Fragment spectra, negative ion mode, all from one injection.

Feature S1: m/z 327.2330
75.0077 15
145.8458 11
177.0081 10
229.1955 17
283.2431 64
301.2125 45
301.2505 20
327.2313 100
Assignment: Tentative composition C22H31O2-. This scan alone may not settle the call. RT = 805 s Energy setting: 25.

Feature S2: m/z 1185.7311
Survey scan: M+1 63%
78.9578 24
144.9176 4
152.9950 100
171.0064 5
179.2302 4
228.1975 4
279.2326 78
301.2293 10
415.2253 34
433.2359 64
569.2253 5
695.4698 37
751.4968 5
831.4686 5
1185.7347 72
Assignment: C63H111O16P2-; most likely C63H112O16P2 as [M-H]-. No structure assigned. Class: Glycerophospholipids. RT = 806 s Energy setting: 25.
Peak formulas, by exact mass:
- 1185.7347 precursor
- 433.2359 C21H38O7P-
- 415.2253 C21H36O6P-
- 279.2326 C18H31O2-
- 171.0064 C3H8O6P-
- 152.9950 C3H6O5P-
Candidates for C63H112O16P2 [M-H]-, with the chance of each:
- CCCCCC=CCC=CCCCCCCCC(=O)OCC(O)COP(=O)(O)OCC(O)COP(=O)(O)OCC(COC(=O)CCCCCCCC=CCC=CCCCCC)OC(=O)CCCCCCCC=CCC=CCCCCC (0.43)
- 1,2,2'-trilinoleoyl-,1'-monolysocardiolipin, CCCCCC=CCC=CCCCCCCCC(=O)OCC(COP(=O)(O)OCC(O)COP(=O)(O)OCC(CO)OC(=O)CCCCCCCC=CCC=CCCCCC)OC(=O)CCCCCCCC=CCC=CCCCCC (0.15)
- other (0.42)

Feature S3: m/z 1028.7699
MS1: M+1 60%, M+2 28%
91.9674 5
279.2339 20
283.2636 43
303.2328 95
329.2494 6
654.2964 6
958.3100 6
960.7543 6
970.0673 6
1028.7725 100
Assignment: C61H107NO9P-; most likely C61H108NO9P as [M-H]-. No structure assigned. RT = 816 s Energy setting: 25.
Peak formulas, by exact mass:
- 1028.7725 precursor
- 303.2328 C20H31O2-
- 283.2636 C18H35O2-
Candidates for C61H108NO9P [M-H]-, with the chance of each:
- CCC=CCC=CCC=CCC=CCCCCCCC(=O)OC(COC(=O)CCCCCCCCCCCCCCCCC)COP(=O)(O)OCCNC(=O)CCCCCCCC=CCC=CCCCCC (0.28)
- CCCCCC=CCC=CCC=CCC=CCCCC(=O)OCC(COP(=O)(O)OCCNC(=O)CCCCCCCCCCCCCCCCC)OC(=O)CCCCCCCC=CCC=CCCCCC (0.23)
- other (0.49)

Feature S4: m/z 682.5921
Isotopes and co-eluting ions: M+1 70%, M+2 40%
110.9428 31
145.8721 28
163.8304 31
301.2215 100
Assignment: Likely inorganic or metal-containing ion. RT = 799 s Energy setting: 25.

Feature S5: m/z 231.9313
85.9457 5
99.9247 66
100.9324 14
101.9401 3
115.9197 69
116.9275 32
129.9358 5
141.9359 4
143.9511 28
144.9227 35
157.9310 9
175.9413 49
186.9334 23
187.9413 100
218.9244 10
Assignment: Likely inorganic or metal-containing ion. RT = 807 s Energy setting: 25.

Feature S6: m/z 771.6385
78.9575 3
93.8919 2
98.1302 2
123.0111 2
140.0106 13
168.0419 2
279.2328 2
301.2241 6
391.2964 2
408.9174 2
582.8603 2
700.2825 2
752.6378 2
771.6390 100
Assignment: The ion is C44H88N2O6P-. RT = 803 s Energy setting: 25.

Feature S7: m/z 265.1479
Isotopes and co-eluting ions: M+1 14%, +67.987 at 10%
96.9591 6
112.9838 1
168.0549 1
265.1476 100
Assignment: Tentative composition C12H25O4S-. RT = 812 s Energy setting: 25.
Peak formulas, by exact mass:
- 265.1476 precursor
- 96.9591 HO4S-
Candidates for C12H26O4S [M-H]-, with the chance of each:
- Dodecyl sulfate, CCCCCCCCCCCCOS(=O)(=O)O (0.30)
- other (0.70)

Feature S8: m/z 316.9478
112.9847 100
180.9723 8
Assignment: Likely inorganic or metal-containing ion. RT = 799 s Energy setting: 25.

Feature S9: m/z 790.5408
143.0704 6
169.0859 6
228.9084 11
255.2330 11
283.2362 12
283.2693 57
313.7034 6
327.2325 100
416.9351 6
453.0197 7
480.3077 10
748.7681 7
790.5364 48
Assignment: C45H77NO8P-; most likely C45H78NO8P as [M-H]-. No structure assigned. Class: Glycerophospholipids. This scan alone may not settle the call. RT = 804 s Energy setting: 25.
Peak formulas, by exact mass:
- 790.5364 precursor
- 480.3077 C23H47NO7P-
- 327.2325 C22H31O2-
- 255.2330 C16H31O2-
- 169.0859 C9H13O3-
- 143.0704 C7H11O3-

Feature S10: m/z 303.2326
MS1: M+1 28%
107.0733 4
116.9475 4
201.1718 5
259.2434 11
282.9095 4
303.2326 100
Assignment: Tentative composition C20H31O2-. This scan alone may not settle the call. RT = 809 s Energy setting: 25.

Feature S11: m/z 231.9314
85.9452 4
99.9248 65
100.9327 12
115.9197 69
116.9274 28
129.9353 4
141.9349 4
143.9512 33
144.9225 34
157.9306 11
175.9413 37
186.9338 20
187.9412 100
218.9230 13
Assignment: Likely inorganic or metal-containing ion. RT = 799 s Energy setting: 25.

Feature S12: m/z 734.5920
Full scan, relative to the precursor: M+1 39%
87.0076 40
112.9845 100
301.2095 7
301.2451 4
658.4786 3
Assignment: Tentative composition C42H81NNaO7-. This ion alone may not settle the call. RT = 814 s Energy setting: 25.
Peak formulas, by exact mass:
- 112.9845 C2H2NaO4-

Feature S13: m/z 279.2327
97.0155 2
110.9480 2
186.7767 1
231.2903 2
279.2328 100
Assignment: The ion is C18H31O2-. Possibly formed in the source. RT = 804 s Energy setting: 25.

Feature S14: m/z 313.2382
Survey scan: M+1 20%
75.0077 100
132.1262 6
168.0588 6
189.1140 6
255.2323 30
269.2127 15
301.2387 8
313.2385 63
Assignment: C18H33O4-; most likely C18H34O4 as [M-H]-. No structure assigned. RT = 810 s Energy setting: 25.

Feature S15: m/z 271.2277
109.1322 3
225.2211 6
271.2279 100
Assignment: The ion is C16H31O3-. This scan alone may not settle the call. RT = 802 s Energy setting: 25.

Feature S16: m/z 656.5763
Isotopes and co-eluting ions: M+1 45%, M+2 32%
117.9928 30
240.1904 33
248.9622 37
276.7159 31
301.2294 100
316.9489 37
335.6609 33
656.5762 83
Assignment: The ion is C40H79ClNO3-. This ion alone may not settle the call. RT = 812 s Energy setting: 25.

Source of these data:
Organism or sample type: Mus musculus
Acquired on: Thermo Q Exactive Plus Orbitrap
Preparation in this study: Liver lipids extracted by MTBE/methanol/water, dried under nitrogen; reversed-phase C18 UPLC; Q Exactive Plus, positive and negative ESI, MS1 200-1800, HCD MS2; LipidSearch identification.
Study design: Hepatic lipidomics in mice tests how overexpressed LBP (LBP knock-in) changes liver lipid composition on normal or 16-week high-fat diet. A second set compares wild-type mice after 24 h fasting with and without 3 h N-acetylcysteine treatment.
Treatment: 24 h fasting, no NAC
Genotype: wild type
Material: liver
Method: negative mode, reversed phase C18
Study: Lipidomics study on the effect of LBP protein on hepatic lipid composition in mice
